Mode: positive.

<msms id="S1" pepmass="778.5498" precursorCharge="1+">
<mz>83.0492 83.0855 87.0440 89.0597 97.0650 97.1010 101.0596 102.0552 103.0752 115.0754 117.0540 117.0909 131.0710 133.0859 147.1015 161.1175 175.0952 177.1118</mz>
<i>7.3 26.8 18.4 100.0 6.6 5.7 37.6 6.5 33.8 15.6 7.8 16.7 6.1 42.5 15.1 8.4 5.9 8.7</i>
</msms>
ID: Low-mass fragments fit 161.1175 C8H17O3+, 147.1015 C7H15O3+, 133.0859 C6H13O3+, 117.0909 C6H13O2+, 117.0540 C5H9O3+, 115.0754 C6H11O2+, 103.0752 C5H11O2+, 102.0552 C4H8NO2+, 101.0596 C5H9O2+, 97.1010 C7H13+, 97.0650 C6H9O+, 89.0597 C4H9O2+, 87.0440 C4H7O2+, 83.0855 C6H11+, 83.0492 C5H7O+. No formula scored well. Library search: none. RT = 4.7 min

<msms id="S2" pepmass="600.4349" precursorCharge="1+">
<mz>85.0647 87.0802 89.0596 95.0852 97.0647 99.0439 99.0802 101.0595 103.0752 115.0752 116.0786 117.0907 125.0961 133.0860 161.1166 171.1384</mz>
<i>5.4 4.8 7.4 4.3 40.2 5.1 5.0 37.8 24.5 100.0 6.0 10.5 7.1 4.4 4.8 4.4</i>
<ion>"C5H9O+" "C5H11O+" "C4H9O2+" "C7H11+" "C6H9O+" "C5H7O2+" "C6H11O+" "C5H9O2+" "C5H11O2+" "C6H11O2+" "" "C6H13O2+" "C8H13O+" "C6H13O3+" "C8H17O3+" "C10H19O2+"</ion>
</msms>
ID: Ion formula probably C29H62NO11+. Estimated probability 0.61. RT = 4.9 min

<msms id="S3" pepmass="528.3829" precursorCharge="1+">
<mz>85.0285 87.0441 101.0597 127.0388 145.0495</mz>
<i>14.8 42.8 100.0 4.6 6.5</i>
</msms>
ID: Low-mass fragments fit 145.0495 C6H9O4+, 101.0597 C5H9O2+, 87.0441 C4H7O2+, 85.0285 C4H5O2+. Ranked ion formulas (unconfirmed): C28H54N3O4S+ (100% of fragment height). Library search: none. RT = 4.8 min

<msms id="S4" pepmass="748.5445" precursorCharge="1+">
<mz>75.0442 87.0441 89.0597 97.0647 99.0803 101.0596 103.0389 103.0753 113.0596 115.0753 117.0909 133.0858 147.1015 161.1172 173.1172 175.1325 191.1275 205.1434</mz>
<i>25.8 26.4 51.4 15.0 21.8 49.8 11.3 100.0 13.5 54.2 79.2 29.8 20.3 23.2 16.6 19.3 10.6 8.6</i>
<ion>"C3H7O2+" "C4H7O2+" "C4H9O2+" "C6H9O+" "C6H11O+" "C5H9O2+" "C4H7O3+" "C5H11O2+" "C6H9O2+" "C6H11O2+" "C6H13O2+" "C6H13O3+" "C7H15O3+" "C8H17O3+" "C9H17O3+" "C9H19O3+" "C9H19O4+" "C10H21O4+"</ion>
</msms>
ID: C36H78NO14+; most likely C36H74O14 as [M+NH4]+. No structure assigned. Estimated probability 0.77. RT = 4.8 min

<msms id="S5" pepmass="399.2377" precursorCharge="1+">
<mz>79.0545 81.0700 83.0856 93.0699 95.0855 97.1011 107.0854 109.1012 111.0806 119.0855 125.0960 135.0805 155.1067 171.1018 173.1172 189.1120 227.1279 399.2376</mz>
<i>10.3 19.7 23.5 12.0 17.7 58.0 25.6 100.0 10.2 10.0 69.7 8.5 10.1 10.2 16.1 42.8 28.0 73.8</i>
<ion>"C6H7+" "C6H9+" "C6H11+" "C7H9+" "C7H11+" "C7H13+" "C8H11+" "C8H13+" "C7H11O+" "C9H11+" "C8H13O+" "C9H11O+" "C9H15O2+" "C9H15O3+" "C9H17O3+" "C9H17O4+" "C12H19O4+" "precursor"</ion>
</msms>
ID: C21H35O7+; most likely C21H34O7 as [M+H]+. No structure assigned. Estimated probability 0.73. RT = 4.7 min

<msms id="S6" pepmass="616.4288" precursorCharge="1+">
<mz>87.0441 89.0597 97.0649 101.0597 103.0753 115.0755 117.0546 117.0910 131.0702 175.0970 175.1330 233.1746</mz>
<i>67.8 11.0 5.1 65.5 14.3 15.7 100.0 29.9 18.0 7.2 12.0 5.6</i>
<ion>"C4H7O2+" "C4H9O2+" "C6H9O+" "C5H9O2+" "C5H11O2+" "C6H11O2+" "C5H9O3+" "C6H13O2+" "C6H11O3+" "C8H15O4+" "C9H19O3+" "C12H25O4+"</ion>
</msms>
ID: C29H62NO12+; most likely C29H58O12 as [M+NH4]+. No structure assigned. This scan alone may not settle the call. Estimated probability 0.84. RT = 4.8 min.
Possible structures for C29H58O12 [M+NH4]+ (probability): CC(O)COC(C)COC(C)COC(C)COC(C)COC(C)COC(C)COC(C)COC(C)COCC(=O)O (in silico): 0.07; CC(CO)OCC(C)OCC(C)OCC(C)OCC(C)OCC(C)OCC(C)OCC(C)OCC(C)OCC(=O)O (in silico): 0.03; none of these: 0.90

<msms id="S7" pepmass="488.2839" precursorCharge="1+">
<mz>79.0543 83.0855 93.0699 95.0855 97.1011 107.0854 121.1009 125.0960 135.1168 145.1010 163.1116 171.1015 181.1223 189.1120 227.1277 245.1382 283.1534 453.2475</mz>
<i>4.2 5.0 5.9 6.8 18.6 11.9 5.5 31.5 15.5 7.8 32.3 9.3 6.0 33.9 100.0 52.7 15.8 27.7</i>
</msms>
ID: Losses from the precursor: H2O + NH3 to 453.2475. Low-mass fragments fit 171.1015 C9H15O3+, 163.1116 C11H15O+, 145.1010 C11H13+, 135.1168 C10H15+, 125.0960 C8H13O+, 121.1009 C9H13+, 107.0854 C8H11+, 97.1011 C7H13+, 95.0855 C7H11+, 93.0699 C7H9+, 83.0855 C6H11+. Ranked ion formulas (unconfirmed): C24H42NO9+ (100% of fragment height). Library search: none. RT = 4.7 min

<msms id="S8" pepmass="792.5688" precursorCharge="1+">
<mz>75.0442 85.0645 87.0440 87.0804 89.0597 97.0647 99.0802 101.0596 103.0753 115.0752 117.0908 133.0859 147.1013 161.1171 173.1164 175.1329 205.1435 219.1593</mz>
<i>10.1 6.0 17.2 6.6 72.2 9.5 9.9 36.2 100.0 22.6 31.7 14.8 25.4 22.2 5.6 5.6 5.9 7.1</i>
<ion>"C3H7O2+" "C5H9O+" "C4H7O2+" "C5H11O+" "C4H9O2+" "C6H9O+" "C6H11O+" "C5H9O2+" "C5H11O2+" "C6H11O2+" "C6H13O2+" "C6H13O3+" "C7H15O3+" "C8H17O3+" "C9H17O3+" "C9H19O3+" "C10H21O4+" "C11H23O4+"</ion>
</msms>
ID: Ion formula probably C38H82NO15+. Estimated probability 0.53. RT = 4.9 min

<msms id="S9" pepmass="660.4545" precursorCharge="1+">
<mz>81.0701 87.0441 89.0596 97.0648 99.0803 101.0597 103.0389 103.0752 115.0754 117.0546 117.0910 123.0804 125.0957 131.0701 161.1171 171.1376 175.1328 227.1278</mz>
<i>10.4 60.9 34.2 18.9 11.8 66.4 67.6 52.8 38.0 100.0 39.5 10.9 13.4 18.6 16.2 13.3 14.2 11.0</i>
<ion>"C6H9+" "C4H7O2+" "C4H9O2+" "C6H9O+" "C6H11O+" "C5H9O2+" "C4H7O3+" "C5H11O2+" "C6H11O2+" "C5H9O3+" "C6H13O2+" "C8H11O+" "C8H13O+" "C6H11O3+" "C8H17O3+" "C10H19O2+" "C9H19O3+" "C12H19O4+"</ion>
</msms>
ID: C31H66NO13+; most likely C31H62O13 as [M+NH4]+. No structure assigned. This scan alone may not settle the call. Estimated probability 0.85. RT = 4.8 min

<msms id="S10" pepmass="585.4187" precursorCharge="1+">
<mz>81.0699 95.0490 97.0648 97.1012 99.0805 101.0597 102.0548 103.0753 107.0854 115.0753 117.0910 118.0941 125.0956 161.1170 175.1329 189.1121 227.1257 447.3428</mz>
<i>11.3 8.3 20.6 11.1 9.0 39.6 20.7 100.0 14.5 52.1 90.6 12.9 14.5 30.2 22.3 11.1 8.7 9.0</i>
<ion>"C6H9+" "C6H7O+" "C6H9O+" "C7H13+" "C6H11O+" "C5H9O2+" "" "C5H11O2+" "C8H11+" "C6H11O2+" "C6H13O2+" "" "C8H13O+" "C8H17O3+" "C9H19O3+" "C9H17O4+" "" ""</ion>
</msms>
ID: C29H61O11+; most likely C29H60O11 as [M+H]+. No structure assigned. Estimated probability 0.85. RT = 4.7 min.
Possible structures for C29H60O11 [M+H]+ (probability): CCOCC(O)COC(C)COC(C)COC(C)COC(C)COC(C)COC(C)COC(C)COC(C)CO: 0.16; CC(O)COC(C)COC(C)COC(C)COC(C)COC(C)COC(C)COC(C)COC(C)COCCO (in silico): 0.09; CC(CO)OCC(C)OCC(C)OCC(C)OCC(C)OCC(C)OCC(C)OCC(C)OCC(C)OCCO (in silico): 0.03; none of these: 0.72

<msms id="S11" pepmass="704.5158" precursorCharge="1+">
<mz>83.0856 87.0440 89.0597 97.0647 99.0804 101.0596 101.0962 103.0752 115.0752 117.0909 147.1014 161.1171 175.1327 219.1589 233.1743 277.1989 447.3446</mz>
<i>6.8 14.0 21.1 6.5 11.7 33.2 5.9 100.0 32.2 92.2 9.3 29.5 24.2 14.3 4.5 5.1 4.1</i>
<ion>"C6H11+" "C4H7O2+" "C4H9O2+" "C6H9O+" "C6H11O+" "C5H9O2+" "C6H13O+" "C5H11O2+" "C6H11O2+" "C6H13O2+" "C7H15O3+" "C8H17O3+" "C9H19O3+" "C11H23O4+" "C12H25O4+" "" ""</ion>
</msms>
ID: C34H74NO13+; most likely C34H70O13 as [M+NH4]+. No structure assigned. Estimated probability 0.73. RT = 4.9 min

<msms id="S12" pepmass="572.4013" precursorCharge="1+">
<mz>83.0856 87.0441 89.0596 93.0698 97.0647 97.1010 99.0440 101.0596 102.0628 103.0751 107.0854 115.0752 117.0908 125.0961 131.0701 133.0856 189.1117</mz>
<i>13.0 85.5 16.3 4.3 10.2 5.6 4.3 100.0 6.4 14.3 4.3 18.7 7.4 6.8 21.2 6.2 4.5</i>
<ion>"C6H11+" "C4H7O2+" "C4H9O2+" "C7H9+" "C6H9O+" "C7H13+" "C5H7O2+" "C5H9O2+" "" "C5H11O2+" "C8H11+" "C6H11O2+" "C6H13O2+" "C8H13O+" "C6H11O3+" "C6H13O3+" "C9H17O4+"</ion>
</msms>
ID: C27H58NO11+; most likely C27H54O11 as [M+NH4]+. No structure assigned. Estimated probability 0.74. RT = 4.8 min

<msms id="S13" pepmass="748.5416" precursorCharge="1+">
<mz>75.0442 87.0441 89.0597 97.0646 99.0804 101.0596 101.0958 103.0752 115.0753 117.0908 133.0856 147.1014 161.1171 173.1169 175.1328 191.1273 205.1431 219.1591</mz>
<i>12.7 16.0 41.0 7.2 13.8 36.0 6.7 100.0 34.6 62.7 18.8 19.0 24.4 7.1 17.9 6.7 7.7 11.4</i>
<ion>"C3H7O2+" "C4H7O2+" "C4H9O2+" "C6H9O+" "C6H11O+" "C5H9O2+" "C6H13O+" "C5H11O2+" "C6H11O2+" "C6H13O2+" "C6H13O3+" "C7H15O3+" "C8H17O3+" "C9H17O3+" "C9H19O3+" "C9H19O4+" "C10H21O4+" "C11H23O4+"</ion>
</msms>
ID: C36H78NO14+; most likely C36H74O14 as [M+NH4]+. No structure assigned. Estimated probability 0.77. RT = 4.8 min

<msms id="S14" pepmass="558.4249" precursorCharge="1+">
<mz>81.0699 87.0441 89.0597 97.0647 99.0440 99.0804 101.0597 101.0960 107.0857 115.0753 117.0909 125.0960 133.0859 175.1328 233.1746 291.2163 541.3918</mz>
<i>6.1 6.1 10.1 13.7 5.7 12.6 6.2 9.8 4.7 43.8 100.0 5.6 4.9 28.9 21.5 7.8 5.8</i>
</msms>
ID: Low-mass fragments fit 125.0960 C8H13O+, 117.0909 C6H13O2+, 115.0753 C6H11O2+, 101.0960 C6H13O+, 101.0597 C5H9O2+, 99.0804 C6H11O+, 99.0440 C5H7O2+, 97.0647 C6H9O+, 89.0597 C4H9O2+, 87.0441 C4H7O2+, 81.0699 C6H9+. Ranked ion formulas (unconfirmed): C33H56N3O4+ (96% of fragment height). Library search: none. RT = 4.8 min

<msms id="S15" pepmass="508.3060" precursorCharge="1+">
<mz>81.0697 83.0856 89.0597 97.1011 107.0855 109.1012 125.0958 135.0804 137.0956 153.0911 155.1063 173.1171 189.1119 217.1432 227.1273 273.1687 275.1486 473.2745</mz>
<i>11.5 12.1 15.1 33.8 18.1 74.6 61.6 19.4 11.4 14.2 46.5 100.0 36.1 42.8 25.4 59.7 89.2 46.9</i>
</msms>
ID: Low-mass fragments fit 173.1171 C9H17O3+, 153.0911 C9H13O2+, 135.0804 C9H11O+, 125.0958 C8H13O+, 109.1012 C8H13+, 107.0855 C8H11+, 97.1011 C7H13+, 89.0597 C4H9O2+, 83.0856 C6H11+, 81.0697 C6H9+. No formula scored well. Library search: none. RT = 4.9 min

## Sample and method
Organism listed for the study: Homo sapiens
MS platform: Q Exactive
Study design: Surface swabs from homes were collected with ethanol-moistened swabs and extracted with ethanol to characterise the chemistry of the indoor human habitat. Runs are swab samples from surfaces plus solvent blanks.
Setting: house
Extract: ethanol
Material: surface swab
Study: Homechem LCMS data
MassIVE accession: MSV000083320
